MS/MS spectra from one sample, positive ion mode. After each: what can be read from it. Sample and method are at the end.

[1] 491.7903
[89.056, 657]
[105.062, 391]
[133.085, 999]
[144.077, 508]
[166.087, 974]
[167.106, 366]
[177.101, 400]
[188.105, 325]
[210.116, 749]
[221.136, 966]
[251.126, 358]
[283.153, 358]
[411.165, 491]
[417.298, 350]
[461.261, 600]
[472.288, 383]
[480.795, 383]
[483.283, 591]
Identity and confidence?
By mass alone: 167.106 C10H15O2+, 133.085 C6H13O3+. Commonly read as 133.085 (polyethylene glycol unit), though other structures fit. Retention 3.2 min.

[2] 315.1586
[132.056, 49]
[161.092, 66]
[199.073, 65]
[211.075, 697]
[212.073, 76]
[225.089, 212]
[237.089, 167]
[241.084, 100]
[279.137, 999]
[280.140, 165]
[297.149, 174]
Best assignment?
Ion C19H23O4+, likely [M+H]+ of C19H22O4; structure open. This scan alone may not settle the call. Confidence 0.74. Retention 3.3 min.
Fragment ions: m/z 199.073 C13H11O2+ loss of C6H12O2; m/z 225.089 C15H13O2+ loss of C4H10O2; m/z 237.089 C16H13O2+ loss of C3H10O2; m/z 241.084 C15H13O3+ loss of C4H10O; m/z 279.137 C19H19O2+ loss of 2 H2O

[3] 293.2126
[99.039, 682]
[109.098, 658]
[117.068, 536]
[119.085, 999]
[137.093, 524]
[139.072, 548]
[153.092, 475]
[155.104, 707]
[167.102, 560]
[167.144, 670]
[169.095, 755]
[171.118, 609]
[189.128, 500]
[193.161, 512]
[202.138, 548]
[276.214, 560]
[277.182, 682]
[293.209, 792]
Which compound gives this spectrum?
Ion formula probably C18H29O3+. This scan alone may not settle the call. Some main peaks are unassigned, so the spectrum may be mixed. Retention 3.3 min.

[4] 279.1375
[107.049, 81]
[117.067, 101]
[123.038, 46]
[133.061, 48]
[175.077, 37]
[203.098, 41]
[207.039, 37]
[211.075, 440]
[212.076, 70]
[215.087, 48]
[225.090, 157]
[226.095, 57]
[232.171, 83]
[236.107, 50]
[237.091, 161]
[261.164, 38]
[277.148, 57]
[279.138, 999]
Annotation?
By mass alone: 107.049 C7H7O+. Retention 3.3 min.

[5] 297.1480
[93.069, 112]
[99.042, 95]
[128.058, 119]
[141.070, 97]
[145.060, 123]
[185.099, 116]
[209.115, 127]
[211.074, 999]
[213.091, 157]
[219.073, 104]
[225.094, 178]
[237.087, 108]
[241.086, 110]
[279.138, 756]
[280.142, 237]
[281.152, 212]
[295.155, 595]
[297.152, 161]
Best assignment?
Composition C19H21O3+; not identified further. Retention 3.3 min.

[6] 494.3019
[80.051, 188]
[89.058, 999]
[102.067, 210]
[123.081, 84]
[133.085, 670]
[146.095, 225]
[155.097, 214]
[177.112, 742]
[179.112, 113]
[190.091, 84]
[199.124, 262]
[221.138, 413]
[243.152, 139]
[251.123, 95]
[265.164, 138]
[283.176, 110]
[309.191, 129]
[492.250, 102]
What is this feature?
By mass alone: 146.095 C10H12N+. Retention 3.3 min.

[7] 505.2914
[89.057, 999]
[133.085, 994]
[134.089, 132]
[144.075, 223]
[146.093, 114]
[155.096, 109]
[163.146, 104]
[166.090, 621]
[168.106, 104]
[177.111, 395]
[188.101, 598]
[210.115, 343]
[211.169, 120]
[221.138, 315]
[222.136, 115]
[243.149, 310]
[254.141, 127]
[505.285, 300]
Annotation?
By mass alone: 163.146 C12H19+, 133.085 C6H13O3+. Commonly read as 133.085 (polyethylene glycol unit), though other structures fit. Retention 3.3 min.

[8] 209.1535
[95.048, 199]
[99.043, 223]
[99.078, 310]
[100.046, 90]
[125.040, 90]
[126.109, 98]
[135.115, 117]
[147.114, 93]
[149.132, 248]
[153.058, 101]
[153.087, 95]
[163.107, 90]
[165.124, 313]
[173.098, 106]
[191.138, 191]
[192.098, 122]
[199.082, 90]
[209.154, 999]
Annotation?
Ion formula probably C13H21O2+. Retention 3.3 min.

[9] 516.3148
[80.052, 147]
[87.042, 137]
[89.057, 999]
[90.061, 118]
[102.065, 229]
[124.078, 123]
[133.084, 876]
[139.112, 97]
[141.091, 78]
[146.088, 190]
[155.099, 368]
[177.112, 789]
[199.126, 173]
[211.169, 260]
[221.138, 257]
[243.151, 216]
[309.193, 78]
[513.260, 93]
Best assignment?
Ion formula probably C26H46NO9+. This scan alone may not settle the call. Some main peaks are unassigned, so the spectrum may be mixed. Retention 3.3 min.

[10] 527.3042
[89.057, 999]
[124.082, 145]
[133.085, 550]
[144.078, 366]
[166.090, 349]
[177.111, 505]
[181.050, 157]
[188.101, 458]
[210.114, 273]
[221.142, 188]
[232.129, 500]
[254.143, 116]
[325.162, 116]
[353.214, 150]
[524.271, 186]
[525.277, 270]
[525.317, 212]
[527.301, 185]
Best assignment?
Ion formula probably C24H47O12+. This scan alone may not settle the call. Some main peaks are unassigned, so the spectrum may be mixed. Retention 3.3 min.

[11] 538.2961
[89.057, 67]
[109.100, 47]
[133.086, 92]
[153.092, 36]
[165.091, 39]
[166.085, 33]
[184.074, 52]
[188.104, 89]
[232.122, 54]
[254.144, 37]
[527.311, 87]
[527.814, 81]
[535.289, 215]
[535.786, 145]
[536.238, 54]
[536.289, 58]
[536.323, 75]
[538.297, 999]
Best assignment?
Ion formula probably C26H45NNaO9+. This ion alone may not settle the call. Retention 3.3 min.

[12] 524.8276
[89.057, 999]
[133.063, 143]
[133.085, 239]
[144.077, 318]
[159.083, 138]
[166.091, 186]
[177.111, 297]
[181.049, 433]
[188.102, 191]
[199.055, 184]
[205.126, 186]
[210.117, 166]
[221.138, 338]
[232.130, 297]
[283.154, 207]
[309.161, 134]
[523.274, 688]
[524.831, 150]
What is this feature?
Unknown. Retention 3.3 min.

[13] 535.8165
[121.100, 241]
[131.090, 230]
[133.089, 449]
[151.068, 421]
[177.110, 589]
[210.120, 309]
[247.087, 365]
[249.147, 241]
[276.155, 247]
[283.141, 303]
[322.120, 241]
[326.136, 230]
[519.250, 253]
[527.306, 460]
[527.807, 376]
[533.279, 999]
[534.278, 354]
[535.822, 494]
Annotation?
By mass alone: 121.100 C9H13+. Retention 3.3 min.

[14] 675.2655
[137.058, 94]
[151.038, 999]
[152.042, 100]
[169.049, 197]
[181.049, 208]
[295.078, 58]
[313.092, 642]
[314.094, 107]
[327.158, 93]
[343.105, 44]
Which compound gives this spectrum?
[M+H]+ of C34H42O14; a weak lead is COc1cc(CC(CO)C(CO)Cc2ccc(OC3OC(COC(=O)c4ccc(O)c(OC)c4)C(O)C(O)C3O)c(OC)c2)ccc1O or something close to it. Confidence 0.59. Retention 3.4 min.
Structure candidates for C34H42O14 [M+H]+, most likely first: 0.59 COc1cc(CC(CO)C(CO)Cc2ccc(OC3OC(COC(=O)c4ccc(O)c(OC)c4)C(O)C(O)C3O)c(OC)c2)ccc1O; 0.41 something else
Fragment ions: m/z 137.058 C8H9O2+; m/z 151.038 C8H7O3+; m/z 169.049 C8H9O4+; m/z 181.049 C9H9O4+; m/z 295.078 C14H15O7+; m/z 327.158 C20H23O4+

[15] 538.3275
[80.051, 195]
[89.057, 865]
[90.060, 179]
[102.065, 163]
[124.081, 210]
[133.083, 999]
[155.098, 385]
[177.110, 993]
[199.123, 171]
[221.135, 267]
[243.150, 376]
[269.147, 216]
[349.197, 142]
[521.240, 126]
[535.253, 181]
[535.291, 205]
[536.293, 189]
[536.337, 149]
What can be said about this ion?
By mass alone: 102.065 C3H8N3O+. Retention 3.4 min.

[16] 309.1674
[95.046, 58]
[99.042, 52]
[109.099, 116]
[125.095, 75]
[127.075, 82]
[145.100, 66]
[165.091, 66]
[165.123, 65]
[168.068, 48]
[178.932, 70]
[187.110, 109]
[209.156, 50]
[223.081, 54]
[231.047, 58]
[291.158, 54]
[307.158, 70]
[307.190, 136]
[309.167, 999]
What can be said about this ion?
By mass alone: 127.075 C7H11O2+, 125.095 C8H13O+. Retention 3.4 min.

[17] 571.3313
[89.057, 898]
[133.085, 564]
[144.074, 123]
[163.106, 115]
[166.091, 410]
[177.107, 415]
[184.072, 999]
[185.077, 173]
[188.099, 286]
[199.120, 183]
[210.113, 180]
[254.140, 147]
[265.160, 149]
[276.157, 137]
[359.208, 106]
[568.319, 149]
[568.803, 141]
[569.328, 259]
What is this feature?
By mass alone: 133.085 C6H13O3+. Commonly read as 133.085 (polyethylene glycol unit), though other structures fit. Retention 3.4 min.

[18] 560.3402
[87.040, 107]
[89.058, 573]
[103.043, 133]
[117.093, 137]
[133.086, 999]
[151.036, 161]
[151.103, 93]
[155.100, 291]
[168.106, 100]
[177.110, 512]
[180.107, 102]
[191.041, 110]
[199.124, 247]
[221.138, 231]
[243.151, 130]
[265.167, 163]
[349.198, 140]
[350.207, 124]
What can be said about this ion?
Ion formula probably C28H50NO10+. This scan alone may not settle the call. Retention 3.4 min.

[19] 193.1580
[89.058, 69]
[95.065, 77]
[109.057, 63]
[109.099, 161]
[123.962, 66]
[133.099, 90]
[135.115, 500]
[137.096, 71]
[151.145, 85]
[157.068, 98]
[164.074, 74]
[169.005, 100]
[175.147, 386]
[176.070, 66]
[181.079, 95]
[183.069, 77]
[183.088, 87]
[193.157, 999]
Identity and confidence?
Composition C13H21O+; not identified further. This scan alone may not settle the call. Retention 3.4 min.

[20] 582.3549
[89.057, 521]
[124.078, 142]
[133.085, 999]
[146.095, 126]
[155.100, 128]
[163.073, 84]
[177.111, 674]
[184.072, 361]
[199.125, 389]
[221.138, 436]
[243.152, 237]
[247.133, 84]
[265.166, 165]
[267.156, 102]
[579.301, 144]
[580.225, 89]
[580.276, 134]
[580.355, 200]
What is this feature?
By mass alone: 146.095 C10H12N+, 133.085 C6H13O3+. Commonly read as 133.085 (polyethylene glycol unit), though other structures fit. Retention 3.4 min.

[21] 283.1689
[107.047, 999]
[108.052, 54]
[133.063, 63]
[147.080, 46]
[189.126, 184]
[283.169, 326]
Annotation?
Composition C19H23O2+; not identified further. This scan alone may not settle the call. Some main peaks are unassigned, so the spectrum may be mixed. Retention 3.4 min.

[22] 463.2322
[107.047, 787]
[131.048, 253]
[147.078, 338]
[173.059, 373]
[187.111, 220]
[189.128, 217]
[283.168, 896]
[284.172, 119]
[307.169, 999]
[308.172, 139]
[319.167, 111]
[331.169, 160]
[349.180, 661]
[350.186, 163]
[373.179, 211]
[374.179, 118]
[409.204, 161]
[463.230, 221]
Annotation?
Composition C25H35O8+; not identified further. This scan alone may not settle the call. Retention 3.5 min.

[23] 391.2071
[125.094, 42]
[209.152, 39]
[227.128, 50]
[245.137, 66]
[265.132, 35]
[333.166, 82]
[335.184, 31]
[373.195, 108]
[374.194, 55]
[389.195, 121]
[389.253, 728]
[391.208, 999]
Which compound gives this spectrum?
Ion formula probably C20H32NaO6+. This scan alone may not settle the call. Retention 3.5 min.

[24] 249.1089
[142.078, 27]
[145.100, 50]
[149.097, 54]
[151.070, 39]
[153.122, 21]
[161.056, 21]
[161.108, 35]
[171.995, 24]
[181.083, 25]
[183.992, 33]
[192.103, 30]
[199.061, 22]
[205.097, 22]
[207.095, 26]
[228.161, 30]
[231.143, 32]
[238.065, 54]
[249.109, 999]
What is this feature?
Ion formula probably C12H18NaO4+. This scan alone may not settle the call. Retention 3.5 min.

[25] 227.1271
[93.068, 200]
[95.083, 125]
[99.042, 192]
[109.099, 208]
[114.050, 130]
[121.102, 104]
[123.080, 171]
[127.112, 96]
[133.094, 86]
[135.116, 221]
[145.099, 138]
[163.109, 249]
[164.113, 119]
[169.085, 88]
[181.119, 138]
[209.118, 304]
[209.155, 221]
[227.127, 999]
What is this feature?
Composition C12H19O4+; not identified further. This scan alone may not settle the call. Retention 3.5 min.
